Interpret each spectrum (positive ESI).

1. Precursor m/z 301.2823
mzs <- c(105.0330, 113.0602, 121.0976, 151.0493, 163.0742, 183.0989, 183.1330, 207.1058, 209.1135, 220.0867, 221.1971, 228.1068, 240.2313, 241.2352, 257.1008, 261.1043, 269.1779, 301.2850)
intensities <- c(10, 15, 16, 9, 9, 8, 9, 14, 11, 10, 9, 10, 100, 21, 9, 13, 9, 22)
C17H37N2O2+; most likely C17H36N2O2 as [M+H]+. No structure assigned. This scan alone may not settle the call. Observed at 274 s.
Annotated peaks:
- 113.0602: C6H9O2+ (C11H28N2 lost)
- 121.0976: C4H13N2O2+ (C13H24 lost)
- 240.2313: C15H30NO+ (C2H7NO lost)
- 301.2850: C17H37N2O2+ (precursor)
Chance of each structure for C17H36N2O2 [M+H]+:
- lauramidopropyl dimethylamine oxide, CCCCCCCCCCCC(=O)NCCC[N+](C)(C)[O-] 0.40
- not listed 0.60

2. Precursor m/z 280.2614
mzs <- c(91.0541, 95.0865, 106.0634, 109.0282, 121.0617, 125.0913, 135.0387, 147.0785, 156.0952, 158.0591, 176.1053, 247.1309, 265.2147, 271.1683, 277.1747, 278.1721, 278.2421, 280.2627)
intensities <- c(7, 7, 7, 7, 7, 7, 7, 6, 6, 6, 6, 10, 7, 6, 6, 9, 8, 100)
Ion formula probably C18H34NO+. This scan alone may not settle the call. Observed at 283 s.

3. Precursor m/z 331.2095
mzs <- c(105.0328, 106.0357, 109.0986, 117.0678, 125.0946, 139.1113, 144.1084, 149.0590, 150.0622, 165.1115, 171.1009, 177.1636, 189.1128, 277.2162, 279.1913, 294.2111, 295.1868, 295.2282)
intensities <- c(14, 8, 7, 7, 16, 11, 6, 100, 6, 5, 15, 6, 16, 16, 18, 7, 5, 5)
Ion formula probably C17H31O6+. This scan alone may not settle the call. Observed at 281 s.
Annotated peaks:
- 105.0328: C7H5O+
- 117.0678: C9H9+
- 125.0946: C8H13O+
- 139.1113: C9H15O+ (C8H16O5 lost)
- 149.0590: C9H9O2+ (C8H22O4 lost)
- 165.1115: C7H17O4+ (C10H14O2 lost)
- 171.1009: C9H15O3+ (C8H16O3 lost)
- 177.1636: C13H21+ (C4H10O6 lost)
- 189.1128: C9H17O4+ (C8H14O2 lost)
- 295.1868: C17H27O4+ (2 H2O lost)

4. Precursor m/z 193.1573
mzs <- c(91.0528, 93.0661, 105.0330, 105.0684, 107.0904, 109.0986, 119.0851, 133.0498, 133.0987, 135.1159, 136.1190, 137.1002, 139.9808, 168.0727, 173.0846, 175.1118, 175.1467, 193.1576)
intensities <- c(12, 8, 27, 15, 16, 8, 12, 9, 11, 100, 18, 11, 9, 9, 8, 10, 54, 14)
Ion formula probably C13H21O+. Observed at 281 s.
Annotated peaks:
- 91.0528: C7H7+ (C6H14O lost)
- 105.0684: C8H9+ (C5H12O lost)
- 119.0851: C9H11+ (C4H10O lost)
- 133.0987: C10H13+ (C3H8O lost)
- 135.1159: C10H15+ (C3H6O lost)
- 175.1467: C13H19+ (H2O lost)
- 193.1576: C13H21O+ (precursor)
Chance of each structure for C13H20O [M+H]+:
- beta-ionone, CC(=O)C=CC1=C(C)CCCC1(C)C 0.22
- Ionone, CC(=O)C=CC1C(C)=CCCC1(C)C 0.10
- Cycloionone, CC1=CC=C2C(C)(C)CCCC2(C)O1 0.08
- not listed 0.60

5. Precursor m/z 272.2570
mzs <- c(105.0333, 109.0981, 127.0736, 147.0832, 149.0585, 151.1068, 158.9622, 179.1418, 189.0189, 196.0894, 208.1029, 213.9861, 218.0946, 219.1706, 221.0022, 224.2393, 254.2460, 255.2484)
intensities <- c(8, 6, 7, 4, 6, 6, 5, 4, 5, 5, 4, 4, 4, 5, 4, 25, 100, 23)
Ion formula probably C16H34NO2+. Observed at 286 s.
Annotated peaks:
- 127.0736: C7H11O2+ (C9H23N lost)
- 254.2460: C16H32NO+ (H2O lost)

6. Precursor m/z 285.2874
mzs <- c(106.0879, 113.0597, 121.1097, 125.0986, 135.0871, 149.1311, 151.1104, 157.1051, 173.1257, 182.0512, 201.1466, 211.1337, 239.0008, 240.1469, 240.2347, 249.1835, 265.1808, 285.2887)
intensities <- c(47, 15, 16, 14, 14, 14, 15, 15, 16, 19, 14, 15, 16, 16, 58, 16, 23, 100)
Ion formula probably C17H37N2O+. This scan alone may not settle the call. Much of the strong signal is not assigned to this ion. Observed at 274 s.

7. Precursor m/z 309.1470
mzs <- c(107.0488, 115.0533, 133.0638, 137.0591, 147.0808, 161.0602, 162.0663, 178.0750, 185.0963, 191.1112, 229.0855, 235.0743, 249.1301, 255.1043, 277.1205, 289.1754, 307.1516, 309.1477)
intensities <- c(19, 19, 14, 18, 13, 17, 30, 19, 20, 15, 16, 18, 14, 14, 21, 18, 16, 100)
Ion formula probably C20H21O3+. This scan alone may not settle the call. Observed at 285 s.
Annotated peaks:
- 107.0488: C7H7O+
- 115.0533: C9H7+ (C11H14O3 lost)
- 133.0638: C9H9O+ (C11H12O2 lost)
- 137.0591: C8H9O2+ (C12H12O lost)
- 147.0808: C10H11O+ (C10H10O2 lost)
- 161.0602: C10H9O2+ (C10H12O lost)
- 185.0963: C13H13O+ (C7H8O2 lost)
- 229.0855: C14H13O3+ (C6H8 lost)
- 235.0743: C16H11O2+ (C4H10O lost)
- 277.1205: C19H17O2+ (CH4O lost)
- 309.1477: C20H21O3+ (precursor)

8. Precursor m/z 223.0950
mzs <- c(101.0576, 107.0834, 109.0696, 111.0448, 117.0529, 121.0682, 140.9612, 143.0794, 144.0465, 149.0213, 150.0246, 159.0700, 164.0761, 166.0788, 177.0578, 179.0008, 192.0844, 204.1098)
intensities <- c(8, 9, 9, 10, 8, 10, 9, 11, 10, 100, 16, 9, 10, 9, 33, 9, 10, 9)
Ion formula probably C12H15O4+. Observed at 277 s.
Annotated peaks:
- 101.0576: C5H9O2+ (C7H6O2 lost)
- 107.0834: C8H11+ (C4H4O4 lost)
- 111.0448: C6H7O2+ (C6H8O2 lost)
- 117.0529: C5H9O3+ (C7H6O lost)
- 149.0213: C8H5O3+ (C4H10O lost)
Chance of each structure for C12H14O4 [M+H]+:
- Diethyl phthalate, CCOC(=O)c1ccccc1C(=O)OCC 0.35
- not listed 0.65

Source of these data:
Organism or sample type: Homo sapiens
Acquired on: maXis
Study design: Skin swabs from two human subjects were collected over a grid of body sites and time points to map molecules across the skin surface. Beauty products, chemical standards, cosmetic ingredients, human cells and microbe extracts were run as references for molecular networking.
Sample metadata: material: skin swab
Study: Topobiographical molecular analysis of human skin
